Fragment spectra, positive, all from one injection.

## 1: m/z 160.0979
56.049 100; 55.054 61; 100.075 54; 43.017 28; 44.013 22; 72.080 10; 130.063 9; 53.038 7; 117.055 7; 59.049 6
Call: [M+H]+ of C7H13NO3, probably C2:0 N-Acyl 5-aminovaleric acid, CC(=O)NCCCCC(=O)O. Likely class: Fatty Acyls. Estimated probability 0.75. It comes off at 93 s.
Peaks:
117.055 C5H9O3+ (loss of C2H5N)
100.075 C5H10NO+ (loss of C2H4O2)
72.080 C4H10N+ (loss of C3H4O3)
59.049 C3H7O+
56.049 C3H6N+
55.054 C4H7+
53.038 C4H5+
44.013 CH2NO+
43.017 C2H3O+
Ranked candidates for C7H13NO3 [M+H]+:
C2:0 N-Acyl 5-aminovaleric acid, CC(=O)NCCCCC(=O)O 0.75
none of these 0.25

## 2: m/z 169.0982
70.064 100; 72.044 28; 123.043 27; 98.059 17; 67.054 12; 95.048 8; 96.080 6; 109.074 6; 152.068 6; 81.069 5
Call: [M+H]+ of C8H12N2O2; best candidate, uncertain: Cyclo(-Ala-Pro), CC1N=C(O)C2CCCN2C1=O. Likely class: Carboxylic acids and derivatives. Estimated probability 0.63. It comes off at 99 s.
Peaks:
123.043 C7H7O2+ (loss of CH6N2)
98.059 C5H8NO+ (loss of C3H5NO)
96.080 C6H10N+ (loss of C2H3NO2)
95.048 C6H7O+ (loss of C2H6N2O)
81.069 C6H9+ (loss of C2H4N2O2)
72.044 C3H6NO+ (loss of C5H7NO)
70.064 C4H8N+ (loss of C4H5NO2)
67.054 C5H7+
Ranked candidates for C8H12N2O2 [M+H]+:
Cyclo(-Ala-Pro), CC1N=C(O)C2CCCN2C1=O 0.63
none of these 0.37

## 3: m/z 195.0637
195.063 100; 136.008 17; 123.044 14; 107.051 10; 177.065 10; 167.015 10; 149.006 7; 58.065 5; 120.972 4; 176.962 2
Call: Best ion formula, uncertain: C8H12NaO4+. This scan alone may not settle the call. It comes off at 100 s.

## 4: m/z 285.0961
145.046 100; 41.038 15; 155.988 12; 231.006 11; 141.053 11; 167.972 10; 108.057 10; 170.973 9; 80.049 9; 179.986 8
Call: By mass alone: 80.049 C5H6N+, 41.038 C3H5+. No formula scored well. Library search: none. It comes off at 102 s.

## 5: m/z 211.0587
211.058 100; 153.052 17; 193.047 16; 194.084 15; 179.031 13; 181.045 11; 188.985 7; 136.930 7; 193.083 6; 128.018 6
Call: The ion is C8H12NaO5+. This scan alone may not settle the call. It comes off at 104 s.

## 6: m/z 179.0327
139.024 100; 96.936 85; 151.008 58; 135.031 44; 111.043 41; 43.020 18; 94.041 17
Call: The ion is C7H8NaO4+. Another ion of the same compound would help confirm this. Some main peaks are unassigned, so the spectrum may be mixed. It comes off at 111 s.

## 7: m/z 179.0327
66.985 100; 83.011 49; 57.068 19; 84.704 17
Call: The ion is C7H8NaO4+. Another ion of the same compound would help confirm this. Some main peaks are unassigned, so the spectrum may be mixed. It comes off at 117 s.

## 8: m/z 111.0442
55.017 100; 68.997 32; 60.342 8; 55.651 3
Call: Likely formula C6H6O2 ([M+H]+, ion C6H7O2+). This scan alone may not settle the call. Estimated probability 0.89. It comes off at 124 s.
Peaks:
68.997 C3HO2+ (loss of C3H6)
55.017 C3H3O+ (loss of C3H4O)
Ranked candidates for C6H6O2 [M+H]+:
2-Acetylfuran, CC(=O)c1ccco1 0.26
Hydroquinone, Oc1ccc(O)cc1 0.06
1-(furan-3-yl)ethenol, C=C(O)c1ccoc1 0.05
none of these 0.63

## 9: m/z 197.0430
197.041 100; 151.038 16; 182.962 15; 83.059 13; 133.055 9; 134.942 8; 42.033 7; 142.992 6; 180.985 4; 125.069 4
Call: Best ion formula, uncertain: C7H10NaO5+. Another ion of the same compound would help confirm this. It comes off at 128 s.

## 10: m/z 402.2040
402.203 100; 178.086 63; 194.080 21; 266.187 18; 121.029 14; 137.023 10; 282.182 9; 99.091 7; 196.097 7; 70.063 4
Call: Best ion formula, uncertain: C21H28N3O5+. Likely class: Benzene and substituted derivatives. Estimated probability 0.70. It comes off at 134 s.
Peaks:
402.203 C21H28N3O5+ precursor
196.097 C10H14NO3+
194.080 C10H12NO3+
178.086 C10H12NO2+
137.023 C7H5O3+
121.029 C7H5O2+
99.091 C5H11N2+

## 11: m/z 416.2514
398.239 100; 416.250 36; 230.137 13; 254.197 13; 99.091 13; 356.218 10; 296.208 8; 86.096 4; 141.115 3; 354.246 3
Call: Neutral losses: H2O to 398.239, C6H10O5 to 254.197. By mass alone: 99.091 C5H11N2+. Formula candidates: C18H34N5O6+ 0.21. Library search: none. It comes off at 135 s.

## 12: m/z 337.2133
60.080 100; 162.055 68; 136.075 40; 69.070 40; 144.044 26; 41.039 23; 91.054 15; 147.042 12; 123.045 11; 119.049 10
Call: Best ion formula, uncertain: C18H29N2O4+. Estimated probability 0.66. It comes off at 142 s.
Peaks:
162.055 C9H8NO2+
144.044 C9H6NO+
136.075 C8H10NO+
123.045 C7H7O2+
119.049 C8H7O+
91.054 C7H7+
69.070 C5H9+
60.080 C3H10N+
41.039 C3H5+

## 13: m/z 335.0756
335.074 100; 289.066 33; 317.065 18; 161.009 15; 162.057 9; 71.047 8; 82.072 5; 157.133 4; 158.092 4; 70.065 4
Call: Neutral losses: CH2O2 to 289.066. By mass alone: 70.065 C4H8N+. No formula scored well. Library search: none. It comes off at 143 s.

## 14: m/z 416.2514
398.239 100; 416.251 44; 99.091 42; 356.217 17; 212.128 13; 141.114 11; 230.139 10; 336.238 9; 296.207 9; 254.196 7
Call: Neutral losses: H2O to 398.239. By mass alone: 99.091 C5H11N2+. Formula candidates: C18H34N5O6+ 0.24. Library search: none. It comes off at 156 s.

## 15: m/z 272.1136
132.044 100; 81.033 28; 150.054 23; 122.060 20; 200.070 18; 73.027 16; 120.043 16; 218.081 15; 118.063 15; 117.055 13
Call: [M+H]+ of C12H17NO6; best candidate, uncertain: O=C(O)c1ccccc1NCC(O)C(O)C(O)CO. Likely class: Benzene and substituted derivatives. Estimated probability 0.70. It comes off at 157 s.
Peaks:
218.081 C12H12NO3+ (loss of 3 H2O)
200.070 C12H10NO2+ (loss of H8O4)
150.054 C8H8NO2+
132.044 C8H6NO+
122.060 C7H8NO+
120.043 C7H6NO+
118.063 C8H8N+
117.055 C5H9O3+
81.033 C5H5O+
73.027 C3H5O2+
Ranked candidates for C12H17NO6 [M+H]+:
O=C(O)c1ccccc1NCC(O)C(O)C(O)CO 0.70
none of these 0.30

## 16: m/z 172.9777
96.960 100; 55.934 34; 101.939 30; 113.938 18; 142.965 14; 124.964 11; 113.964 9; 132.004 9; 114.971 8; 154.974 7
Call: Likely inorganic or metal-containing ion. Estimated probability 0.80. It comes off at 157 s.

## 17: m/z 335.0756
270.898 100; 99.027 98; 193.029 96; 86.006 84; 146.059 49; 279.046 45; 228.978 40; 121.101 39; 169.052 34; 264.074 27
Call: By mass alone: 121.101 C9H13+. No formula scored well. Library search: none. It comes off at 167 s.

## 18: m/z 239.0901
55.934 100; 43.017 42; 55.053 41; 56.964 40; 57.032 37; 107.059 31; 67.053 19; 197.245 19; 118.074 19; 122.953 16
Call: By mass alone: 57.032 C3H5O+, 55.053 C4H7+, 43.017 C2H3O+. No formula scored well. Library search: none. It comes off at 167 s.

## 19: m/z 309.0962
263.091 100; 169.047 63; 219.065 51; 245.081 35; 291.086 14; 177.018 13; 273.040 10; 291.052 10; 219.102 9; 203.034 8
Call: Best ion formula, uncertain: C13H18NaO7+. This scan alone may not settle the call. It comes off at 168 s.

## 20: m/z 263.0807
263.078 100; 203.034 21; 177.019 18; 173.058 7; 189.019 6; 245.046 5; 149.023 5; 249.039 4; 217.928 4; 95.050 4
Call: Likely formula C14H12N2O2 ([M+Na]+, ion C14H12N2NaO2+). Another ion of the same compound would help confirm this. Estimated probability 0.85. It comes off at 169 s.
Peaks:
263.078 C14H12N2NaO2+ precursor
173.058 C11H9O2+ (loss of C3H3N2Na)

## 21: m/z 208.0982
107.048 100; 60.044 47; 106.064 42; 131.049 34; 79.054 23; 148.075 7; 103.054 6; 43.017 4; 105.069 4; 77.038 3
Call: [M+H]+ of C11H13NO3, probably 3-acetamido-3-phenylpropanoic acid, CC(=O)NC(CC(=O)O)c1ccccc1. Likely class: Phenylpropanoic acids. Estimated probability 0.76. It comes off at 178 s.
Peaks:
148.075 C9H10NO+ (loss of C2H4O2)
131.049 C9H7O+ (loss of C2H7NO2)
107.048 C7H7O+
106.064 C7H8N+
103.054 C8H7+
79.054 C6H7+
60.044 C2H6NO+
43.017 C2H3O+
Ranked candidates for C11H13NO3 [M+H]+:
3-acetamido-3-phenylpropanoic acid, CC(=O)NC(CC(=O)O)c1ccccc1 0.76
none of these 0.24

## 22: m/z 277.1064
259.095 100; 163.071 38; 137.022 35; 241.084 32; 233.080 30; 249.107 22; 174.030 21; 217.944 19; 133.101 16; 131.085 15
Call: Neutral losses: 2 H2O to 241.084. By mass alone: 133.101 C10H13+. No formula scored well. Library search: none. It comes off at 187 s.

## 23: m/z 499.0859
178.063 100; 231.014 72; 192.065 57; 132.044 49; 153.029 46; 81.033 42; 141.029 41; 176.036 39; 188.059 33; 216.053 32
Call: No formula scored well. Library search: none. It comes off at 196 s.

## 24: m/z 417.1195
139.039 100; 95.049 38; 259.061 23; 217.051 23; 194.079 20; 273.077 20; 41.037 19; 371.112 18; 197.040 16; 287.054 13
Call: Likely formula C21H20O9 ([M+H]+, ion C21H21O9+). Estimated probability 0.82. It comes off at 200 s.
Peaks:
371.112 C20H19O7+ (loss of CH2O2)
287.054 C15H11O6+
273.077 C15H13O5+
259.061 C14H11O5+
139.039 C7H7O3+
95.049 C6H7O+
41.037 C3H5+

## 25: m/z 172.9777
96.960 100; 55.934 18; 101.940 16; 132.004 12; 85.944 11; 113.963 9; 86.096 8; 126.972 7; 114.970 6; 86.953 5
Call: Likely inorganic or metal-containing ion. Estimated probability 0.80. It comes off at 207 s.

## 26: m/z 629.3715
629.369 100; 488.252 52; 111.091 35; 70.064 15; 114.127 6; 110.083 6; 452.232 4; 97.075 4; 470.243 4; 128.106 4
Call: By mass alone: 114.127 C7H16N+, 97.075 C5H9N2+, 70.064 C4H8N+. No formula scored well. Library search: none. It comes off at 208 s.

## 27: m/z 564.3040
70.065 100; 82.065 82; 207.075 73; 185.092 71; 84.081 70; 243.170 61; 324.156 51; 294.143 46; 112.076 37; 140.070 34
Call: [M+H]+ of C27H41N5O8; a weak lead is CCC(C)C1NC(=O)C2CCCCN2C(=O)C2CCCN2C(=O)CC(C(=O)O)NC(=O)C2CC(CCN2)OC1=O or something close to it. Estimated probability 0.50. It comes off at 209 s.
Peaks:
294.143 C14H20N3O4+
243.170 C12H23N2O3+
207.075 C10H11N2O3+
185.092 C8H13N2O3+
140.070 C7H10NO2+
112.076 C6H10NO+
84.081 C5H10N+
82.065 C5H8N+
70.065 C4H8N+
Ranked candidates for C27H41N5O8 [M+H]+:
CCC(C)C1NC(=O)C2CCCCN2C(=O)C2CCCN2C(=O)CC(C(=O)O)NC(=O)C2CC(CCN2)OC1=O 0.23
none of these 0.77

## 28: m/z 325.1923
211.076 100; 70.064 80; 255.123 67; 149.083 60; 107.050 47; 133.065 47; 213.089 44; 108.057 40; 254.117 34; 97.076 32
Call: Best ion formula, uncertain: C20H25N2O2+. Estimated probability 0.56. It comes off at 209 s.
Peaks:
255.123 C16H17NO2+•
254.117 C16H16NO2+ (loss of C4H9N)
213.089 C14H13O2+
211.076 C14H11O2+
149.083 C9H11NO+•
133.065 C9H9O+
108.057 C7H8O+•
107.050 C7H7O+
97.076 C5H9N2+
70.064 C4H8N+

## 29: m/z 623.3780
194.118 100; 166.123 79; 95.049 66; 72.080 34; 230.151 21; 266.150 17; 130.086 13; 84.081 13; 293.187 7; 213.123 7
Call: Best ion formula, uncertain: C30H51N6O8+. Estimated probability 0.54. It comes off at 215 s.
Peaks:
213.123 C10H17N2O3+
194.118 C11H16NO2+
166.123 C10H16NO+
130.086 C6H12NO2+
95.049 C6H7O+
84.081 C5H10N+
72.080 C4H10N+

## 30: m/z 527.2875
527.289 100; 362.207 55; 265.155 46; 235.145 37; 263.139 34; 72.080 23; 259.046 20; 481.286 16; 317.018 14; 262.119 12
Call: [M+H]+ of C28H38N4O6; a weak lead is Bilaid C, CC(C)C(NC(=O)C(N)Cc1ccc(O)cc1)C(=O)NC(C(=O)NC(Cc1ccccc1)C(=O)O)C(C)C or something close to it. Likely class: Carboxylic acids and derivatives. This scan alone may not settle the call. Estimated probability 0.51. It comes off at 217 s.
Peaks:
527.289 C28H39N4O6+ precursor
362.207 C19H28N3O4+
265.155 C14H21N2O3+
263.139 C14H19N2O3+
259.046 C11H7N4O4+
235.145 C13H19N2O2+
72.080 C4H10N+
Ranked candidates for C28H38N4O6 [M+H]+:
Bilaid C, CC(C)C(NC(=O)C(N)Cc1ccc(O)cc1)C(=O)NC(C(=O)NC(Cc1ccccc1)C(=O)O)C(C)C 0.51
none of these 0.49

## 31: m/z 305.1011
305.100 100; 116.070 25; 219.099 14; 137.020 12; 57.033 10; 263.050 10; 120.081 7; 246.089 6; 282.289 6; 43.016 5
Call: Neutral losses: C3H2O3 to 219.099. By mass alone: 120.081 C8H10N+, 116.070 C5H10NO2+, 57.033 C3H5O+. No formula scored well. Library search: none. It comes off at 220 s.

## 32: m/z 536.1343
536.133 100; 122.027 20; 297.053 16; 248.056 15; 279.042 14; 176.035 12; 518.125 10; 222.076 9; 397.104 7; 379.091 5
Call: Likely formula C23H25N3O10S ([M+H]+, ion C23H26N3O10S+). Estimated probability 0.74. It comes off at 221 s.
Peaks:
536.133 C23H26N3O10S+ precursor
518.125 C23H24N3O9S+ (loss of H2O)
379.091 C20H15N2O6+
222.076 C11H12NO4+
176.035 C9H6NO3+
122.027 C3H8NO2S+

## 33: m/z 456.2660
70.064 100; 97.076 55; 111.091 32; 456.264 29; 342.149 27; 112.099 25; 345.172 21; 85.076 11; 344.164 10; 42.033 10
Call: By mass alone: 111.091 C6H11N2+, 97.076 C5H9N2+, 85.076 C4H9N2+, 70.064 C4H8N+, 42.033 C2H4N+. Formula candidates: C29H34N3O2+ 0.32. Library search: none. It comes off at 231 s.

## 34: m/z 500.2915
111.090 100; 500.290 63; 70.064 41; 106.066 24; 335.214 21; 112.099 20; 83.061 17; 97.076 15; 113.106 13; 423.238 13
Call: By mass alone: 113.106 C6H13N2+, 106.066 C7H8N+, 97.076 C5H9N2+, 83.061 C4H7N2+, 70.064 C4H8N+. No formula scored well. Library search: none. It comes off at 231 s.

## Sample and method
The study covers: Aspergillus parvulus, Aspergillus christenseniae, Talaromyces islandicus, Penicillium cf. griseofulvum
Instrument: 6545 Q-TOF LC/MS
Project: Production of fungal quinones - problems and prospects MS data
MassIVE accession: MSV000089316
